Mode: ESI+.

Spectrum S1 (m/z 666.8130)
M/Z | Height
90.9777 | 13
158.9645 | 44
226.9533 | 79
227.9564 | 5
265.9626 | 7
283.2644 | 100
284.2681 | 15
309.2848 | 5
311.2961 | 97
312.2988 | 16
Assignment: Likely inorganic or metal-containing ion. Confidence 0.80. Elutes at 11.8 min.

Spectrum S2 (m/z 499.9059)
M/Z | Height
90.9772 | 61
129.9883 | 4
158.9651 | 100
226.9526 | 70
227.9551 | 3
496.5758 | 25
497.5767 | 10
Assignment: Likely inorganic or metal-containing ion. Confidence 0.80. Elutes at 12.0 min.

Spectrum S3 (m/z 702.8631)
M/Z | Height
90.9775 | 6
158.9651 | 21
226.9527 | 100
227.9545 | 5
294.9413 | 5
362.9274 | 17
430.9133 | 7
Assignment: Probably not a sample metabolite as such: salt cluster ion, C7H14O21P2Na9+. A better scan would help confirm this. Confidence 0.72. Elutes at 12.2 min.

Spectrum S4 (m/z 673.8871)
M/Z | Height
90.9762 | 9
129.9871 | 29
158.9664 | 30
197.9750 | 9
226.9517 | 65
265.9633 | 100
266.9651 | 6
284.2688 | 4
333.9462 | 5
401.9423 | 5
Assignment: Likely inorganic or metal-containing ion. Confidence 0.80. Elutes at 11.5 min.

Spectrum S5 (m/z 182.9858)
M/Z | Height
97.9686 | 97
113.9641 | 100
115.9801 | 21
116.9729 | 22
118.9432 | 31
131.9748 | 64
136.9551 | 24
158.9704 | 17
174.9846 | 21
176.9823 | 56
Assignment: Likely inorganic or metal-containing ion. Confidence 0.80. Elutes at 12.5 min.

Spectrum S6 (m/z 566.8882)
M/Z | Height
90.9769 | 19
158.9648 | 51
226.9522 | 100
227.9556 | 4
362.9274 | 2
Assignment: Likely inorganic or metal-containing ion. Confidence 0.80. Elutes at 12.2 min.

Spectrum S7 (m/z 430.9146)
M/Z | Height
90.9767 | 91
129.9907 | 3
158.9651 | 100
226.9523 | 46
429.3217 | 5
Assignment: Probably not a sample metabolite as such: salt cluster ion, C6H6O12Na7+. Confidence 0.84. Elutes at 11.8 min.

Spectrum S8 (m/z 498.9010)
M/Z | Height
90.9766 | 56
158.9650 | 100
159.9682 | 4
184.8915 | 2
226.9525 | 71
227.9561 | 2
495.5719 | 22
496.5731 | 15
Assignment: Probably not a sample metabolite as such: salt cluster ion, C7H3O10F6Na6+. Confidence 0.96. Elutes at 12.2 min.

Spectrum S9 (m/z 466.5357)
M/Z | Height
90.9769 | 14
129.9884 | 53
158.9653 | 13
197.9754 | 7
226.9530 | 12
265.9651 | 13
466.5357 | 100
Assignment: Likely inorganic or metal-containing ion. Confidence 0.80. Elutes at 11.9 min.

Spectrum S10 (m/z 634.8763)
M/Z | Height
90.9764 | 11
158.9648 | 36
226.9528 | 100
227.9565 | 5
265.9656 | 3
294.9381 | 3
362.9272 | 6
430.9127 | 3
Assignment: Likely inorganic or metal-containing ion. Confidence 0.80. Elutes at 11.9 min.

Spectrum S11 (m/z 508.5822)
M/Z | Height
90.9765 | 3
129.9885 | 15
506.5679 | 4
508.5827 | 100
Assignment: Ion formula probably C35H74N+. A better scan would help confirm this. Elutes at 11.7 min.

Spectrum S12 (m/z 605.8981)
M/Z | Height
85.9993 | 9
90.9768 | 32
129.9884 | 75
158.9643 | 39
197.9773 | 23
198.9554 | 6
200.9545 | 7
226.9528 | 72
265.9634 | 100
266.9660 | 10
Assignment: Likely inorganic or metal-containing ion. Confidence 0.80. Elutes at 11.8 min.

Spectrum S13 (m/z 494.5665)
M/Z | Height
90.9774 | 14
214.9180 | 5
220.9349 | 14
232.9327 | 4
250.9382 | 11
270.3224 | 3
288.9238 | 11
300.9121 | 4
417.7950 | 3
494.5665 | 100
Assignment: Likely inorganic or metal-containing ion. Confidence 0.80. Elutes at 12.2 min.

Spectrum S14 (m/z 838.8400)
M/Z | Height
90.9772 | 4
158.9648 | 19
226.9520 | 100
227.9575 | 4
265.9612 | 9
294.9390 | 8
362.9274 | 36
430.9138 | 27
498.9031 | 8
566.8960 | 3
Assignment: Probably not a sample metabolite as such: salt cluster ion, C12H8O20F6Na11+. Confidence 0.89. Elutes at 11.8 min.

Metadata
Sample origin: Mus musculus
Acquired on: impact
Preparation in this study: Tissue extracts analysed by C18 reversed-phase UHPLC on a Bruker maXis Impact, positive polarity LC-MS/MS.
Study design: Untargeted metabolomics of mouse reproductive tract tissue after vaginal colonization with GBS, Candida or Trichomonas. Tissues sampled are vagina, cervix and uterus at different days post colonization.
Method: C18 RP-UHPLC positive maXis Impact
Material: vagina
Treatment: Trichomonas colonization
Tags: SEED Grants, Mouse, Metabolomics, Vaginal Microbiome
